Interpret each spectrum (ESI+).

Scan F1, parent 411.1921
mz[265.1547] = 181 [C14H21N2O3+],
mz[235.1444] = 237 [C13H19N2O2+ from *NCCCCNC(=O)C=Cc1ccc(O)cc1],
mz[218.1173] = 46 [C13H16NO2+ from *CCCCNC(=O)C=Cc1ccc(O)cc1],
mz[178.0579] = 44,
mz[177.0549] = 999 [C10H9O3+ feruloyl acylium],
mz[147.0442] = 361 [C9H7O2+ coumaroyl acylium],
mz[145.0286] = 256 [C9H5O2+]
Annotation: [M+H]+ of C23H26N2O5, probably COc1cc(C=CC(=O)NCCCCNC(=O)C=Cc2ccc(O)cc2)ccc1O. Class: Cinnamic acids and derivatives. Confidence 0.73. RT = 216 s.
Candidates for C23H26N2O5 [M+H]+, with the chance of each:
- COc1cc(C=CC(=O)NCCCCNC(=O)C=Cc2ccc(O)cc2)ccc1O 0.73
- Coumaroyl feruloylputrescine, COc1cc(C=CC(=O)N(CCCCN)C(=O)C=Cc2ccc(O)cc2)ccc1O 0.04
- not listed 0.23

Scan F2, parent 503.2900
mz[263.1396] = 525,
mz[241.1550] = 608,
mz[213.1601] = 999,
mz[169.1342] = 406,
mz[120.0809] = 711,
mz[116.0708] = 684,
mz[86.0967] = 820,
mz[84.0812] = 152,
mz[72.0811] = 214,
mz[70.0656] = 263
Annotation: Small ions: 169.1342 C9H17N2O+, 120.0809 C8H10N+, 116.0708 C5H10NO2+, 86.0967 C5H12N+, 84.0812 C5H10N+, 72.0811 C4H10N+, 70.0656 C4H8N+. Possible markers: 120.0809 (phenylalanine immonium), 86.0967 (leucine or isoleucine immonium), 84.0812 (lysine or pipecolate immonium). Ranked ion formulas (unconfirmed): C31H39N2O4+ (score 0.47, explains 92%). RT = 217 s

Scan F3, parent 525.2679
mz[525.2684] = 184 [precursor],
mz[481.2434] = 999,
mz[384.1905] = 308 [C19H27N3NaO4+],
mz[301.1525] = 180 [C15H22N2NaO3+],
mz[120.0814] = 276 [C8H10N+],
mz[110.0717] = 186 [C5H8N3+],
mz[86.0966] = 777 [C5H12N+],
mz[84.0812] = 277 [C5H10N+],
mz[72.0813] = 277 [C4H10N+],
mz[70.0655] = 369 [C4H8N+]
Annotation: Ion formula probably C26H38N4NaO6+. Confidence 0.65. RT = 217 s

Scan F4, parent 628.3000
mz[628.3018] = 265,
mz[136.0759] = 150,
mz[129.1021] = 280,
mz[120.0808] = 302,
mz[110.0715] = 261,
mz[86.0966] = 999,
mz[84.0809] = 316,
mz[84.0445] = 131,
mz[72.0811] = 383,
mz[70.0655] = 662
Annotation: Small ions: 136.0759 C8H10NO+, 120.0808 C8H10N+, 110.0715 C5H8N3+, 86.0966 C5H12N+, 84.0809 C5H10N+, 84.0445 C4H6NO+, 72.0811 C4H10N+, 70.0655 C4H8N+. Possible markers: 120.0808 (phenylalanine immonium), 110.0715 (histidine immonium), 86.0966 (leucine or isoleucine immonium). RT = 218 s

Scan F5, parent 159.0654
mz[159.0656] = 428 [precursor],
mz[146.9614] = 103,
mz[135.9456] = 94,
mz[131.0858] = 99,
mz[128.9507] = 111,
mz[117.0548] = 99 [C5H9O3+ (C2H2O lost)],
mz[72.0448] = 135,
mz[61.0289] = 121 [C2H5O2+ (C5H6O2 lost)],
mz[57.0340] = 999 [C3H5O+],
mz[55.9350] = 219
Annotation: Composition C7H11O4+; not identified further. This scan alone may not settle the call. Confidence 0.93. RT = 219 s.
Candidates, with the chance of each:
- Glyceryl diacetate, CC(=O)OCC(CO)OC(C)=O as [M+H-H2O]+ 0.15
- (3-acetyloxy-2-hydroxypropyl) acetate, CC(=O)OCC(O)COC(C)=O as [M+H-H2O]+ 0.09
- 2-acetyloxyprop-1-enyl acetate, CC(=O)OC=C(C)OC(C)=O as [M+H]+ 0.05
- [(E)-3-acetyloxyprop-2-enyl] acetate, CC(=O)OC=CCOC(C)=O as [M+H]+ 0.04
- not listed 0.67

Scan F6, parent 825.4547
mz[136.0761] = 175 [C8H10NO+],
mz[129.1022] = 157 [C6H13N2O+],
mz[120.0809] = 246 [C8H10N+],
mz[110.0716] = 280 [C5H8N3+],
mz[104.0530] = 168,
mz[86.0967] = 999 [C5H12N+],
mz[84.0810] = 235 [C5H10N+],
mz[74.0605] = 93 [C3H8NO+],
mz[72.0811] = 452 [C4H10N+],
mz[70.0656] = 522 [C4H8N+]
Annotation: Ion formula probably C41H61N8O10+. This scan alone may not settle the call. Confidence 0.68. RT = 219 s

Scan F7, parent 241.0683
mz[241.0687] = 687 [precursor],
mz[181.0475] = 999 [C7H10NaO4+ (C2H4O2 lost)],
mz[163.1116] = 60,
mz[159.0658] = 392 [C7H11O4+ (C2H3NaO2 lost)],
mz[74.0244] = 53,
mz[56.9755] = 44
Annotation: Likely triacetin, CC(=O)OCC(COC(C)=O)OC(C)=O or a close isomer (C9H14O6, [M+Na]+). Confidence 0.81. RT = 220 s.
Candidates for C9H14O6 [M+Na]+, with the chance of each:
- triacetin, CC(=O)OCC(COC(C)=O)OC(C)=O 0.49
- dimethyl 3-acetyloxypentanedioate, COC(=O)CC(CC(=O)OC)OC(C)=O 0.05
- not listed 0.46

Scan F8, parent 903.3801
mz[464.1885] = 105,
mz[463.1849] = 999,
mz[136.0759] = 53 [C8H10NO+],
mz[129.1023] = 48 [C6H13N2O+],
mz[86.0967] = 161 [C5H12N+],
mz[84.0809] = 63 [C5H10N+],
mz[84.0447] = 50 [C4H6NO+],
mz[72.0811] = 90 [C4H10N+],
mz[70.0655] = 190 [C4H8N+]
Annotation: [2M+Na]+ of C24H28N2O6; a weak lead is Diferuloyl putrescine, COc1cc(C=CC(=O)NCCCCNC(=O)C=Cc2ccc(O)c(OC)c2)ccc1O or something close to it. This ion alone may not settle the call. Confidence 0.57. RT = 221 s

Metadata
Sample origin: Mus musculus
MS platform: Q Exactive
Extract: methanol-water (1:1)
Method: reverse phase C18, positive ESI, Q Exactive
Title: ABX 3D Mouse Plates 1-16
MassIVE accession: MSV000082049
